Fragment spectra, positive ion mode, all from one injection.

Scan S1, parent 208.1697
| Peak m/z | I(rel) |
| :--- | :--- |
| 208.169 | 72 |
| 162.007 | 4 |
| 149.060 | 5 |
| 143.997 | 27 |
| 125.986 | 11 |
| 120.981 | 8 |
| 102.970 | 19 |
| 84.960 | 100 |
Best ion formula, uncertain: C13H22NO+. This scan alone may not settle the call. Some main peaks are unassigned, so the spectrum may be mixed. Observed at 249 s.

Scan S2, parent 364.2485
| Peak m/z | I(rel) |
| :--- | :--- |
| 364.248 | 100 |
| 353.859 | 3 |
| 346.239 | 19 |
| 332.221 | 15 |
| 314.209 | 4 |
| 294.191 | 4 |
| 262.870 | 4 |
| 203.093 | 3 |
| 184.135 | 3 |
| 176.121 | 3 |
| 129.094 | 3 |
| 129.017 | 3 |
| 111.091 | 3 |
The ion is C21H34NO4+. This scan alone may not settle the call. Observed at 247 s.

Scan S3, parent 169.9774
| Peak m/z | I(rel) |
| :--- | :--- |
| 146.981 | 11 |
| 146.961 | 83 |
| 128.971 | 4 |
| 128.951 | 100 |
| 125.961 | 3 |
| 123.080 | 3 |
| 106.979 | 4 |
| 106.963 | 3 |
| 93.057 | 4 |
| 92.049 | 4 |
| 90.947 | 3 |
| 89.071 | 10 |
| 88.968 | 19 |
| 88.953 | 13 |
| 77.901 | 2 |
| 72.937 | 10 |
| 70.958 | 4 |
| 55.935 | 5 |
Likely inorganic or metal-containing ion. Observed at 248 s.

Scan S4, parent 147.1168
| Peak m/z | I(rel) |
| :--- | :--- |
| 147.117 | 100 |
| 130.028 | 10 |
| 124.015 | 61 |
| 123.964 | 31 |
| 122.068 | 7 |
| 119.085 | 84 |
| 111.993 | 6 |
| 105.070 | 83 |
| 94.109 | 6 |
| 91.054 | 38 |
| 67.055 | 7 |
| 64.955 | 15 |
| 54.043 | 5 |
Best ion formula, uncertain: C11H15+. This scan alone may not settle the call. Observed at 255 s.
Peak formulas, by exact mass: 147.117 C11H15+ precursor | 119.085 C9H11+ | 105.070 C8H9+ | 91.054 C7H7+ | 67.055 C5H7+

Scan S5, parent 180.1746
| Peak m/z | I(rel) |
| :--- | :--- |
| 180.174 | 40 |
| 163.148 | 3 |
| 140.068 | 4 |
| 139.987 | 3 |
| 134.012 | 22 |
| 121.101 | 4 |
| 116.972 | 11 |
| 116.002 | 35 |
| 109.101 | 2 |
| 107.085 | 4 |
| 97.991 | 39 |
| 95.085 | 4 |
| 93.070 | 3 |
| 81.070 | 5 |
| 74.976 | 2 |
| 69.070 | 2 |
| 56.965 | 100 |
The ion is C12H22N+. May be an in-source fragment. Some main peaks are unassigned, so the spectrum may be mixed. Observed at 259 s.

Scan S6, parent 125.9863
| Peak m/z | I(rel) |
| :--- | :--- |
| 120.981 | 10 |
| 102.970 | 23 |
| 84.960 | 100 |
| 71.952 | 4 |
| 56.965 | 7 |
Likely calcium adduct ion: CaC3H4NO2+. Observed at 252 s.

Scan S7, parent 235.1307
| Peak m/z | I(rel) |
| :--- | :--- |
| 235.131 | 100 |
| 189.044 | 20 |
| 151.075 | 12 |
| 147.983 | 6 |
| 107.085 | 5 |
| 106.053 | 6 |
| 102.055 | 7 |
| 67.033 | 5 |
By mass alone: 107.085 C8H11+, 102.055 C4H8NO2+. Observed at 247 s.

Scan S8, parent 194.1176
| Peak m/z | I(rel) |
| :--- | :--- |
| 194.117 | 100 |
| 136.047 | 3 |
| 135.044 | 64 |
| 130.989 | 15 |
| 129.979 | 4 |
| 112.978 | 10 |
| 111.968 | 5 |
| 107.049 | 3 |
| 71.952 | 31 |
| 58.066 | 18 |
Likely formula C11H16NO2 ([M]+, ion C11H16NO2+). Observed at 249 s.
Peak formulas, by exact mass: 194.117 C11H16NO2+ precursor | 135.044 C8H7O2+ | 107.049 C7H7O+ | 58.066 C3H8N+
Structure candidates for C11H16NO2 [M]+, most likely first: (4-carboxyphenyl)methyl-trimethylazanium, C[N+](C)(C)Cc1ccc(C(=O)O)cc1 (48%) | (3-carboxyphenyl)methyl-trimethylazanium, C[N+](C)(C)Cc1cccc(C(=O)O)c1 (3%) | other (49%)

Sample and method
Sample origin: Homo sapiens
Acquired on: Q Exactive
Run details: sampling clock time: 23:15; extract: methanol-water (4:1); time: Visit1; material: blood plasma; clinical group: sleep deprivation; method: C18 positive mode Q Exactive
Study: ONR Primary - Human-Plasma
Tags: GNPS, metabolomics, sleep, humans
Repository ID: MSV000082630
